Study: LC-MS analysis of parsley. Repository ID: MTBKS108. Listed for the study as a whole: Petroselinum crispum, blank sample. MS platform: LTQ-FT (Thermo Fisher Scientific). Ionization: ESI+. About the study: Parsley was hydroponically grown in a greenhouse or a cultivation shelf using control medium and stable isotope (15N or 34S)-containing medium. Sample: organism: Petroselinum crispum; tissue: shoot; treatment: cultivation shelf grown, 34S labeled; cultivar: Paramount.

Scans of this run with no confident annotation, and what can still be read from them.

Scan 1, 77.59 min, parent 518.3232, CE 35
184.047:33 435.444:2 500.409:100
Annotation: Ion formula probably C26H49NO7P+. A better scan would help confirm this. Much of the strong signal is not assigned to this ion.

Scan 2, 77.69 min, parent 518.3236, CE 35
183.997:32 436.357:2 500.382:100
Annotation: Ion formula probably C26H49NO7P+. A better scan would help confirm this. Much of the strong signal is not assigned to this ion.

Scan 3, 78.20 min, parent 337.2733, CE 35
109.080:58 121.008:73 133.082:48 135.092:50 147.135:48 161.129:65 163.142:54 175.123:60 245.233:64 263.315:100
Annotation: Ion formula probably C21H37O3+. A better scan would help confirm this. Much of the strong signal is not assigned to this ion.

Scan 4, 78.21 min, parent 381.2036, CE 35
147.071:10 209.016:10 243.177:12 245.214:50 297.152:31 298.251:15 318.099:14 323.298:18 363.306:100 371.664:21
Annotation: Ion formula probably C22H30NaO4+. Another ion of the same compound would help confirm this. Much of the strong signal is not assigned to this ion.

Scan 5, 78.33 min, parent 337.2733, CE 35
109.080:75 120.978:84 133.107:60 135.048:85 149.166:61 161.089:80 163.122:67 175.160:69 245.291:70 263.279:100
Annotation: Ion formula probably C21H37O3+. A better scan would help confirm this. Much of the strong signal is not assigned to this ion.

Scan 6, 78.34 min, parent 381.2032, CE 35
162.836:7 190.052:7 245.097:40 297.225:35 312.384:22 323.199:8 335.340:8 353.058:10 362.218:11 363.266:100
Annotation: Ion formula probably C22H30NaO4+. Another ion of the same compound would help confirm this. Much of the strong signal is not assigned to this ion.

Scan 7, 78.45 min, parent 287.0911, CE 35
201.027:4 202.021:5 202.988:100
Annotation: Ion formula probably C16H15O5+. A better scan would help confirm this. Much of the strong signal is not assigned to this ion.

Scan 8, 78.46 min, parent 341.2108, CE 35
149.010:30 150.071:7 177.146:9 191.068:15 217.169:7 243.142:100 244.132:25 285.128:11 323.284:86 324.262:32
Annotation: Ion formula probably C22H29O3+. Another ion of the same compound would help confirm this. Much of the strong signal is not assigned to this ion.

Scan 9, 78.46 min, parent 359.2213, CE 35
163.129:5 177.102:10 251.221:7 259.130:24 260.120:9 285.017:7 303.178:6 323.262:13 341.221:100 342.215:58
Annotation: Ion formula probably C22H31O4+. Much of the strong signal is not assigned to this ion.

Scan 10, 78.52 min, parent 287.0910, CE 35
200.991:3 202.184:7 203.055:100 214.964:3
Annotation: Ion formula probably C16H15O5+. A better scan would help confirm this. Much of the strong signal is not assigned to this ion.

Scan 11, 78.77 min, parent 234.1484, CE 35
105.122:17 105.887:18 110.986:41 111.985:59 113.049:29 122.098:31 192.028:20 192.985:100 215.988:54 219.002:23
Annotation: Ion formula probably C14H20NO2+. Much of the strong signal is not assigned to this ion.

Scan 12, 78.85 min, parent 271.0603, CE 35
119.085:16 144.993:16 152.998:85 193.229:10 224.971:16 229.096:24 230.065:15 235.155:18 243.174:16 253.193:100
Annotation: Unassigned.

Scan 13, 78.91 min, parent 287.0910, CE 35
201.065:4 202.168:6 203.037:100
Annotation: Ion formula probably C16H15O5+. A better scan would help confirm this. Much of the strong signal is not assigned to this ion.

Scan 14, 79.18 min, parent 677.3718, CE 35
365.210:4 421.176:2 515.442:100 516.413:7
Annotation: Candidate ion formulas, none certain: C35H60NaO7P2+ (93% of fragment height).

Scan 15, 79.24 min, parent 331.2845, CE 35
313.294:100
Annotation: Ion formula probably C19H39O4+. A better scan would help confirm this. Much of the strong signal is not assigned to this ion.

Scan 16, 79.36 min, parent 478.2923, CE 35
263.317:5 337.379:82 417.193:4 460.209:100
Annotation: Ion formula probably C23H45NO7P+. A better scan would help confirm this. Much of the strong signal is not assigned to this ion.

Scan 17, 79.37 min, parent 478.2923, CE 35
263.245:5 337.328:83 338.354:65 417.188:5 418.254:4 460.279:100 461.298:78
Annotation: Ion formula probably C23H45NO7P+. A better scan would help confirm this.

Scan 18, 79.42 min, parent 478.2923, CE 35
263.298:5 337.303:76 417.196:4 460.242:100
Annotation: Ion formula probably C23H45NO7P+. A better scan would help confirm this. Much of the strong signal is not assigned to this ion.

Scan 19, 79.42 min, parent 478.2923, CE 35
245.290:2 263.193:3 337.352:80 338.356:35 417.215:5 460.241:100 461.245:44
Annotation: Ion formula probably C23H45NO7P+. A better scan would help confirm this. Much of the strong signal is not assigned to this ion.

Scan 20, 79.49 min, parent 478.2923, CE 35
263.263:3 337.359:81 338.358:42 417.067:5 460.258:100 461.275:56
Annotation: Ion formula probably C23H45NO7P+. A better scan would help confirm this. Much of the strong signal is not assigned to this ion.

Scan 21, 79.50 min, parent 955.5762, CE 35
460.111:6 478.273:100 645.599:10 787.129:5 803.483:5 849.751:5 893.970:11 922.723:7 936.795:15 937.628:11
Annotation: Probably LPE 18:2, C23H44NO7P, as [2M+H]+. Another ion of the same compound would help confirm this. Estimated probability 0.70.

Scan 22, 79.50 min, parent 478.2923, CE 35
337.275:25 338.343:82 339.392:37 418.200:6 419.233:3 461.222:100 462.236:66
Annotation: Ion formula probably C23H45NO7P+. Much of the strong signal is not assigned to this ion.

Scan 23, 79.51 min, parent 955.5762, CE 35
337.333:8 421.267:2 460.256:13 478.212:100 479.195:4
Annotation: Probably LPE 18:2, C23H44NO7P, as [2M+H]+. Another ion of the same compound would help confirm this. Estimated probability 0.70.

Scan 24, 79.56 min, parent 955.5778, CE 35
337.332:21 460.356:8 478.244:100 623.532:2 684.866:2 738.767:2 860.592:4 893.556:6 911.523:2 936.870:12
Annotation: Probably LPE 18:2, C23H44NO7P, as [2M+H]+. Another ion of the same compound would help confirm this. Estimated probability 0.70.

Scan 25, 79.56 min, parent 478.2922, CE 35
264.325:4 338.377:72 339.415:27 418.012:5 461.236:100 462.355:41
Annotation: Ion formula probably C23H45NO7P+. A better scan would help confirm this. Much of the strong signal is not assigned to this ion.

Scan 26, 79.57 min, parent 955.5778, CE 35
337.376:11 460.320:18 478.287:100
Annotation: Probably LPE 18:2, C23H44NO7P, as [2M+H]+. Another ion of the same compound would help confirm this. Estimated probability 0.70.

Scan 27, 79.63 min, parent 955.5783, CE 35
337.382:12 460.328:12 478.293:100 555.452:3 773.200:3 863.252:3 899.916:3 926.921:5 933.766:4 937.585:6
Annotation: Probably LPE 18:2, C23H44NO7P, as [2M+H]+. Another ion of the same compound would help confirm this. Estimated probability 0.70.
Peaks: 478.293 = C23H45NO7P+; 460.328 = C24H46NO7+; 337.382 = C24H49+

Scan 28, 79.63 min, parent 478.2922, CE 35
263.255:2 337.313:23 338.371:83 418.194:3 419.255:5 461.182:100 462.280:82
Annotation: Ion formula probably C23H45NO7P+. A better scan would help confirm this. Much of the strong signal is not assigned to this ion.

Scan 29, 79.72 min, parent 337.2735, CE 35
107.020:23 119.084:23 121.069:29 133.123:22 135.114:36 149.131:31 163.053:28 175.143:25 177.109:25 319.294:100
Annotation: Ion formula probably C21H37O3+. Much of the strong signal is not assigned to this ion.

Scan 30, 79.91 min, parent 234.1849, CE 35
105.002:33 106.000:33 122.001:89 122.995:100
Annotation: Ion formula probably C15H24NO+. Much of the strong signal is not assigned to this ion.
